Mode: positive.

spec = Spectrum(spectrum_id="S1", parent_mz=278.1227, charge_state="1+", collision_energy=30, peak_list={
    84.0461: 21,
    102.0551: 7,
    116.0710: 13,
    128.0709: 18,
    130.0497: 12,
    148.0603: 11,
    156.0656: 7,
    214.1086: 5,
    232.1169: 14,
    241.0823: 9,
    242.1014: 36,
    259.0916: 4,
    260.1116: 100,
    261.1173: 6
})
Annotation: Ion formula probably C11H20NO7+. The call may need more than this one scan. RT = 86 s

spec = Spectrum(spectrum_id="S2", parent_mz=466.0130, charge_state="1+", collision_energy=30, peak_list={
    97.0290: (13, "C5H5O2+"),
    174.0394: 58,
    198.9780: 8,
    200.9330: 100,
    216.9875: (32, "C5H7NaO6P+"),
    250.0935: 6,
    296.9527: 15
})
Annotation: Composition C10H15N5NaO11P2+; not identified further. Class: Purine nucleotides. (p = 0.97). RT = 86 s

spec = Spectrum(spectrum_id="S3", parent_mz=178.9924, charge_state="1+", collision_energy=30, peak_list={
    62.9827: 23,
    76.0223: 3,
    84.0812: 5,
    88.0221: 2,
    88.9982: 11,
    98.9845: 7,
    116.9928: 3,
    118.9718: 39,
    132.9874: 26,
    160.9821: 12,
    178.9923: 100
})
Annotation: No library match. No formula scored well. Losses from the precursor: H2O to 160.9821, CH2O2 to 132.9874, C2H4O2 to 118.9718. RT = 86 s

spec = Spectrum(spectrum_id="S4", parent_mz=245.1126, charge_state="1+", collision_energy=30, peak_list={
    70.0661: (100, "C4H8N+"),
    112.0509: 26,
    245.1126: (26, "C10H17N2O5+ precursor")
})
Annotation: Likely Prolylglutamic acid, O=C(O)CCC(NC(=O)C1CCCN1)C(=O)O or a close isomer (C10H16N2O5, [M+H]+). Class: Carboxylic acids and derivatives. (p = 0.72). RT = 87 s.
Candidates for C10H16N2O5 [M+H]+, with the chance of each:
- Prolylglutamic acid, O=C(O)CCC(NC(=O)C1CCCN1)C(=O)O: 0.72
- none of these: 0.28

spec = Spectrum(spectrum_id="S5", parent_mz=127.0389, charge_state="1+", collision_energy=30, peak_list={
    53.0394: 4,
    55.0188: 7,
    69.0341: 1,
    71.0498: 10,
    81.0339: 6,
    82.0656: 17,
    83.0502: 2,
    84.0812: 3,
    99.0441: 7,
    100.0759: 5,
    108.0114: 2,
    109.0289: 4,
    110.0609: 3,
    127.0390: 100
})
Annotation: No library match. No formula scored well. Losses from the precursor: H2O to 109.0289, CO to 99.0441, CH2O2 to 81.0339, C2H2O3 to 53.0394. Fragments with one fitting formula: 109.0289 C6H5O2+, 99.0441 C5H7O2+, 81.0339 C5H5O+, 71.0498 C4H7O+, 69.0341 C4H5O+. RT = 88 s

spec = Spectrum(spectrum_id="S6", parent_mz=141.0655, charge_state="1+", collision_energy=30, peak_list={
    81.0458: (17, "C4H5N2+ (loss of C2H4O2)"),
    95.0606: (9, "C5H7N2+ (loss of CH2O2)"),
    123.0556: (100, "C6H7N2O+ (loss of H2O)"),
    141.0657: (28, "C6H9N2O2+ precursor")
})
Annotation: [M+H]+ of C6H8N2O2; best candidate, uncertain: imidazole propionate, O=C(O)CCc1c[nH]cn1. Class: Azoles. (p = 0.53). RT = 88 s.
Candidates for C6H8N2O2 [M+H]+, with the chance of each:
- imidazole propionate, O=C(O)CCc1c[nH]cn1: 0.53
- 2-(1,2-dihydropyrazin-2-yl)acetic acid, O=C(O)CC1C=NC=CN1: 0.05
- none of these: 0.42

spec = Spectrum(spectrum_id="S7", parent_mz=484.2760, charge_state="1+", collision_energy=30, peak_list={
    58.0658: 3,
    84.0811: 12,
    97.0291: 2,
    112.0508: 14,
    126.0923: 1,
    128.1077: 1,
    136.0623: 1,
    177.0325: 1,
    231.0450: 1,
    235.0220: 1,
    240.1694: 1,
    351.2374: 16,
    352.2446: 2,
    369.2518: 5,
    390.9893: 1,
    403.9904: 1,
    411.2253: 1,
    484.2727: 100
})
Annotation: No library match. Ranked ion formulas (unconfirmed): C22H38N5O7+ (score 0.08, explains 77%). Fragments with one fitting formula: 128.1077 C7H14NO+, 112.0508 C4H6N3O+, 97.0291 C5H5O2+, 84.0811 C5H10N+, 58.0658 C3H8N+. RT = 89 s

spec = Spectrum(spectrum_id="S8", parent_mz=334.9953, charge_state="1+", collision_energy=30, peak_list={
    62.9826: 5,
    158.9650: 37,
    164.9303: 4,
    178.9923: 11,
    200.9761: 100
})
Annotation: Reads as inorganic or metal-containing ion. (p = 0.80). RT = 89 s

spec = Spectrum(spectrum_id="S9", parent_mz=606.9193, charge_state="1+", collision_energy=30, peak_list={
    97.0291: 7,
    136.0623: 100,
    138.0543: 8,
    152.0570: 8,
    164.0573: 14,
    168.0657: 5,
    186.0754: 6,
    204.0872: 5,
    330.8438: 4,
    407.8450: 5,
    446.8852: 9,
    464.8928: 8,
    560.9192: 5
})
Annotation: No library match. No formula scored well. Fragments with one fitting formula: 168.0657 C8H10NO3+, 164.0573 C6H6N5O+, 136.0623 C5H6N5+, 97.0291 C5H5O2+. RT = 90 s

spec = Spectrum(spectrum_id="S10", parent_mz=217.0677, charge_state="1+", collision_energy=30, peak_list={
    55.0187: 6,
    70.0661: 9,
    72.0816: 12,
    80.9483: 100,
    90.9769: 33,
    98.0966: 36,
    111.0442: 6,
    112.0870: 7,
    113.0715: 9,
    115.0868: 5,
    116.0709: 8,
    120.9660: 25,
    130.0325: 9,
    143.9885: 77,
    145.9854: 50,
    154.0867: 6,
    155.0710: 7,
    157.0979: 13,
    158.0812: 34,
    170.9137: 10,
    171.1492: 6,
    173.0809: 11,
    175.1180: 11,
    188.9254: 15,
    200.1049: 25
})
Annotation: Ion formula probably C7H14NaO6+. The call may need more than this one scan. Much of the strong signal is not assigned to this ion. RT = 91 s

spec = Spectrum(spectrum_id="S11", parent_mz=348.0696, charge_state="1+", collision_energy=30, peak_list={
    97.0289: (4, "C5H5O2+"),
    136.0621: (100, "C5H6N5+ protonated adenine")
})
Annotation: Likely adenosine 5'-monophosphate, Nc1ncnc2c1ncn2C1OC(COP(=O)(O)O)C(O)C1O (C10H14N5O7P, [M+H]+). Class: Purine nucleotides. (p = 0.79). RT = 91 s.
Candidates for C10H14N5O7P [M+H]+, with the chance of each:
- adenosine 5'-monophosphate, Nc1ncnc2c1ncn2C1OC(COP(=O)(O)O)C(O)C1O: 0.79
- 2'-Adenylic acid, Nc1ncnc2c1ncn2C1OC(CO)C(O)C1OP(=O)(O)O: 0.05
- 3'-AMP, Nc1ncnc2c1ncn2C1OC(CO)C(OP(=O)(O)O)C1O: 0.04
- 7-(5-O-phosphono-ribofuranosyl)-7H-purin-2-amine, N=c1nc2ncn(C3OC(COP(=O)(O)O)C(O)C3O)c2c[nH]1: 0.03
- none of these: 0.09

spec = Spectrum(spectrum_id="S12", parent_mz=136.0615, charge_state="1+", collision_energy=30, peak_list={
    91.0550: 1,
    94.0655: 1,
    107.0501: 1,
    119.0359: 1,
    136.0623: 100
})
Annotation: Composition C5H6N5+; not identified further. Possibly formed in the source. RT = 93 s

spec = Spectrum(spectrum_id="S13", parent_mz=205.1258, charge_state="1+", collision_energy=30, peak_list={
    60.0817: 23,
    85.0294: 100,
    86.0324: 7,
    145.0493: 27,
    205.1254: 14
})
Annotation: Composition C9H18NO4+; not identified further. Class: Carboxylic acids and derivatives. What was isolated is the M+1 isotope of that ion. (p = 0.98). RT = 93 s

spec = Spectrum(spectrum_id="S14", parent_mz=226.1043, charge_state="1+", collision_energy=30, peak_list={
    67.0551: (8, "C5H7+"),
    70.0661: (41, "C4H8N+"),
    72.0817: (28, "C4H10N+"),
    72.9390: 12,
    76.0224: 24,
    77.0479: 10,
    81.0706: (9, "C6H9+"),
    84.0446: (22, "C4H6NO+"),
    90.9776: 43,
    97.0290: (24, "C5H5O2+"),
    106.0932: 10,
    107.0102: (12, "C4H4NaO2+"),
    112.0511: 46,
    116.0707: (65, "C5H10NO2+"),
    122.0699: 11,
    130.0508: (14, "C5H8NO3+ (loss of C4H9NaO)"),
    136.0623: 35,
    167.0325: (100, "C6H8NaO4+ (loss of C3H9N)"),
    179.0491: 20
})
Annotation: Likely Acetylcarnitine, CC(=O)OC(CC(=O)O)C[N+](C)(C)C (C9H17NO4, [M+Na]+). This scan alone may not settle the call. (p = 0.75). RT = 93 s.
Candidates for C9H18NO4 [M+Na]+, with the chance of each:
- Acetylcarnitine, CC(=O)OC(CC(=O)O)C[N+](C)(C)C: 0.75
- none of these: 0.25

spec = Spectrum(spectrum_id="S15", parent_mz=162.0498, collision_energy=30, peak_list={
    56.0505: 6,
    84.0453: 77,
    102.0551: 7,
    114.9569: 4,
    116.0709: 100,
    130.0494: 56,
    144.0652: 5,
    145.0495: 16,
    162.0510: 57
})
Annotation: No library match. No formula scored well. RT = 94 s

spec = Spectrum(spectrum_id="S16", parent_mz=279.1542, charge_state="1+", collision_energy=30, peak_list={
    57.0708: (4, "C4H9+"),
    72.0816: (59, "C4H10N+"),
    83.0502: (9, "C5H7O+"),
    104.1077: (10, "C5H14NO+"),
    118.0867: (100, "C5H12NO2+"),
    126.0544: (13, "C6H8NO2+"),
    144.0653: (28, "C6H10NO3+"),
    149.0229: (21, "C8H5O3+"),
    162.0510: 6,
    164.9298: 9,
    195.0806: 5,
    221.0173: 11,
    223.0759: 8,
    262.1286: (8, "C11H20NO6+ (loss of NH3)")
})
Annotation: Ion formula probably C11H23N2O6+. (p = 0.81). RT = 95 s

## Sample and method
Organism or sample type: Homo sapiens
MS platform: Agilent 6545 QTOF
Preparation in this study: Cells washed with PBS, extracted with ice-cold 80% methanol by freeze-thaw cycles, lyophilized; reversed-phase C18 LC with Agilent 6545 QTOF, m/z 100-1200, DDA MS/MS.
Strain: MDA-MB-231
Extract: 80% methanol
Genotype: control (empty vector)
Material: breast cancer cells
Run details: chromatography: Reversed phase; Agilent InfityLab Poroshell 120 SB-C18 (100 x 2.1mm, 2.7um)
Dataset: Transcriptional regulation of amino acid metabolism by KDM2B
